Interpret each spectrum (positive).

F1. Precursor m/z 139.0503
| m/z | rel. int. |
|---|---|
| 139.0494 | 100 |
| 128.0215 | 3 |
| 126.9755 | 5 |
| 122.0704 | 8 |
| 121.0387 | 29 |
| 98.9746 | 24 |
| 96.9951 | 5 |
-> Ion C6H7N2O2+, likely [M+H]+ of C6H6N2O2; structure open. It comes off at 22 s.

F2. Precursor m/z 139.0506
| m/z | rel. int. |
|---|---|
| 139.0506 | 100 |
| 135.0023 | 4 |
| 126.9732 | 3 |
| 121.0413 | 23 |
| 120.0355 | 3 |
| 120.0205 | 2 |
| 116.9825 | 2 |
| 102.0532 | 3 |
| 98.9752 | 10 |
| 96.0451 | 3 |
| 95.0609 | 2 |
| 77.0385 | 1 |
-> Ion C6H7N2O2+, likely [M+H]+ of C6H6N2O2; structure open. A better scan would help confirm this. Confidence 0.92. It comes off at 21 s.
Candidates for C6H6N2O2 [M+H]+, with the chance of each: Urocanic acid, O=C(O)C=Cc1cnc[nH]1: 0.33 | 2-aminonicotinic acid, Nc1ncccc1C(=O)O: 0.06 | 1H-diazepine-5-carboxylic acid, O=C(O)C1=CC=NNC=C1: 0.04 | 4-aminonicotinic acid, Nc1ccncc1C(=O)O: 0.03 | something else: 0.54
Peak formulas, by exact mass: 95.0609 C5H7N2+ loss of CO2 | 96.0451 C5H6NO+ loss of HNCO | 121.0413 C6H5N2O+ loss of H2O | 139.0506 precursor

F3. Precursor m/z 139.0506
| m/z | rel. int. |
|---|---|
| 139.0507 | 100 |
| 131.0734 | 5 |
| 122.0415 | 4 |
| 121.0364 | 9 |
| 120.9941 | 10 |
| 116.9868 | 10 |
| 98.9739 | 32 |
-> Composition C6H7N2O2+; not identified further. A better scan would help confirm this. It comes off at 23 s.

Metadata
Organism or sample type: Mus musculus
Mass spectrometer: maXis
Sample: strain: C57Bl/6; method: reverse phase C18, ESI positive, maXis Impact HD; health: obese no IgA; material: feces; extract: ethanol-water (9:1); genotype: Iga knockout; treatment: high-fat diet; time: 11 months; antibiotics: none
Data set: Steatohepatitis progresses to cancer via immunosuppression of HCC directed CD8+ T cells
